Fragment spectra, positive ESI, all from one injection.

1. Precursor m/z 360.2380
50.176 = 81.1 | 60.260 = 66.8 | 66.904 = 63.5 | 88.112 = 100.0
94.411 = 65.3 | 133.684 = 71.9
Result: Tentative composition C18H34NO6+. A better scan would help confirm this. Much of the strong signal is not assigned to this ion. The spectrum may be mixed. Elutes at 210 s. Collision energy 30.

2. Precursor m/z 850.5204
123.117 = 21.0 <C9H15+> | 166.159 = 18.7 <C11H20N+> | 184.073 = 92.5 <C5H15NO4P+> | 202.107 = 26.1 <C9H16NO4+>
284.186 = 20.0 <C15H26NO4+> | 285.181 = 28.5 | 324.218 = 5.5 | 367.259 = 11.5
485.286 = 20.3 <C22H46O9P+> | 567.364 = 18.5 <C28H56O9P+> | 568.361 = 6.3 | 650.437 = 7.2 <C33H65NO9P+>
768.464 = 100.0 | 769.466 = 8.8
Result: Tentative composition C46H77NO11P+. A better scan would help confirm this. Elutes at 210 s. Collision energy 30.

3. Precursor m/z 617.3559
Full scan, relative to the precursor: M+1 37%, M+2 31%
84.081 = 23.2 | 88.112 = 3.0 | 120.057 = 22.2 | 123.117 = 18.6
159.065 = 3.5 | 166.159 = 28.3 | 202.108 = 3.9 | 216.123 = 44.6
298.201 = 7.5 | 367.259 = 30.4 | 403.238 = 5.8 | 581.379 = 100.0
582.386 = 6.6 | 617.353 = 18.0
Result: Precursor loses HCl to 581.379. Low-mass fragments fit 166.159 C11H20N+, 123.117 C9H15+, 84.081 C5H10N+. Commonly read as 84.081 (lysine or pipecolate immonium), though other structures fit. No confident formula. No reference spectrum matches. Elutes at 210 s. Collision energy 30.

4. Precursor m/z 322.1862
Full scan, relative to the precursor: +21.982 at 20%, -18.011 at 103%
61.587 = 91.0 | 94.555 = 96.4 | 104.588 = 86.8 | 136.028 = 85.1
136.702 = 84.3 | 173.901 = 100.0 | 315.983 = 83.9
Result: Composition C14H28NO7+; not identified further. A better scan would help confirm this. Much of the strong signal is not assigned to this ion. Elutes at 209 s. Collision energy 30.

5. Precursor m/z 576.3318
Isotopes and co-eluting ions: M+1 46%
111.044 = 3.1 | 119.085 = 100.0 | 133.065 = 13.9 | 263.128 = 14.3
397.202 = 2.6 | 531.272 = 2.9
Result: Candidate ion formulas, none certain: C35H46NO6+ 0.85. If C35H46NO6+: fragments: 263.128 C15H19O4+, 133.065 C9H9O+, 119.085 C9H11+. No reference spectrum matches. Elutes at 210 s. Collision energy 30.

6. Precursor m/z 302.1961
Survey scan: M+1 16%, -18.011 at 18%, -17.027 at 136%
73.661 = 65.7 | 97.064 = 83.4 <C6H9O+> | 99.044 = 100.0 <C5H7O2+>
Result: Composition C15H28NO5+; not identified further. Elutes at 210 s. Collision energy 30.

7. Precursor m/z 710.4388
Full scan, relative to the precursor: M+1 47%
86.096 = 3.3 | 184.073 = 100.0 <C5H15NO4P+> | 710.436 = 4.1 <precursor>
Result: Tentatively the lipid PS O-32:6 (C38H64NO9P, [M+H]+). A better scan would help confirm this. Elutes at 210 s. Collision energy 30.

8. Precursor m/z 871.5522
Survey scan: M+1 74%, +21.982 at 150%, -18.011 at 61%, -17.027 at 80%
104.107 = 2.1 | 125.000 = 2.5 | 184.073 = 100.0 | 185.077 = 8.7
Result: Tentative composition C46H81NO12P+. The selected precursor is its M+1 isotope peak. Elutes at 211 s. Collision energy 30.

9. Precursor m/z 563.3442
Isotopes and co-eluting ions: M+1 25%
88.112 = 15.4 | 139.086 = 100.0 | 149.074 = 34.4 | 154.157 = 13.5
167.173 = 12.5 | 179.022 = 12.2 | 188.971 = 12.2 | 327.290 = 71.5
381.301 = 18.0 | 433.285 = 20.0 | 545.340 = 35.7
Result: Low-mass fragments fit 139.086 C7H11N2O+, 88.112 C5H14N+. No confident formula. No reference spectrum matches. Elutes at 211 s. Collision energy 30.

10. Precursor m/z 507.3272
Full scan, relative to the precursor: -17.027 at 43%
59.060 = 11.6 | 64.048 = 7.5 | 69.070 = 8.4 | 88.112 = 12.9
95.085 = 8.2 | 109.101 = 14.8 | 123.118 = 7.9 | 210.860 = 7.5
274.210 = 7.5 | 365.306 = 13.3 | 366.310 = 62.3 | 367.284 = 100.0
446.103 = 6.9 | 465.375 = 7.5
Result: Likely the lipid LPE 20:2 (C25H48NO7P, [M+H]+). The selected precursor is its M+1 isotope peak. Elutes at 211 s. Collision energy 30.

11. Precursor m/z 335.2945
95.085 = 68.1 <C7H11+> | 97.065 = 52.2 <C6H9O+> | 101.059 = 71.0 <C5H9O2+> | 109.102 = 47.7 <C8H13+>
123.116 = 63.0 <C9H15+> | 132.945 = 47.2 | 135.116 = 60.4 <C10H15+> | 137.132 = 100.0 <C10H17+ (C12H22O2 lost)>
180.133 = 42.5 | 277.122 = 38.5
Result: Tentatively the lipid FA 22:3 (C22H38O2, [M+H]+). The spectrum may be mixed. Elutes at 212 s. Collision energy 30.

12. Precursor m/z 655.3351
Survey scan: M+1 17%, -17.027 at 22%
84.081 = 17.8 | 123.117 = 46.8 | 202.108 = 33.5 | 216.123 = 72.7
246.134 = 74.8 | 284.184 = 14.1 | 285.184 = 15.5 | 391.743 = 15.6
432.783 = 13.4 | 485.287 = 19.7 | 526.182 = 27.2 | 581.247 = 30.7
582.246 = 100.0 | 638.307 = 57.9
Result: Precursor loses NH3 to 638.307. Low-mass fragments fit 123.117 C9H15+, 84.081 C5H10N+. Commonly read as 84.081 (lysine or pipecolate immonium), though other structures fit. Candidate ion formulas, none certain: C37H48N2NaO7+ 0.35; C24H56N4O12PS+ 0.33. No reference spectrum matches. Elutes at 210 s. Collision energy 30.

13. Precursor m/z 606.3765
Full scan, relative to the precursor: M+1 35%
86.097 = 2.6 | 184.073 = 100.0 <C5H15NO4P+> | 606.376 = 4.7 <precursor>
Result: Tentatively the lipid PC 22:2;O (C30H56NO9P, [M+H]+). Elutes at 210 s. Collision energy 30.

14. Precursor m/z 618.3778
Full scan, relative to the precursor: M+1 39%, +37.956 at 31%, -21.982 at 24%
84.081 = 25.6 <C5H10N+> | 88.112 = 100.0 <C5H14N+> | 120.057 = 15.5 | 123.116 = 15.3 <C9H15+>
166.159 = 23.7 <C11H20N+> | 167.163 = 10.6 | 184.073 = 66.1 <C5H15NO4P+> | 216.123 = 32.9 <C10H18NO4+>
217.127 = 10.2 | 298.203 = 6.9 | 367.260 = 19.2 <C18H40O5P+> | 368.262 = 18.2
581.383 = 18.8 | 582.382 = 66.0
Result: Tentatively the lipid PE 26:3;O (C31H56NO9P, [M+H]+). A better scan would help confirm this. Elutes at 211 s. Collision energy 30.

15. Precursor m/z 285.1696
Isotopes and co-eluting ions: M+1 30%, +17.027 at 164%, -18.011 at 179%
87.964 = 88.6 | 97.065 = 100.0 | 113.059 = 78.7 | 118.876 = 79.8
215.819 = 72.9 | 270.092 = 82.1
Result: Tentative composition C15H25O5+. A better scan would help confirm this. Much of the strong signal is not assigned to this ion. Elutes at 212 s. Collision energy 30.

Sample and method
Organism: Caenorhabditis elegans
MS platform: Thermo Orbitrap ID-X Tribrid
Medium: NGM plates with OP50, 51 mM NaCl
Material: whole worms (day 1 adults)
Genotype: osm-8(dr170) ptr-23(dr180) double mutant
Method: positive mode lipidomics, C18
Time: day 1 adult
Sample metadata: sample source: C.Elegans tissue
Project: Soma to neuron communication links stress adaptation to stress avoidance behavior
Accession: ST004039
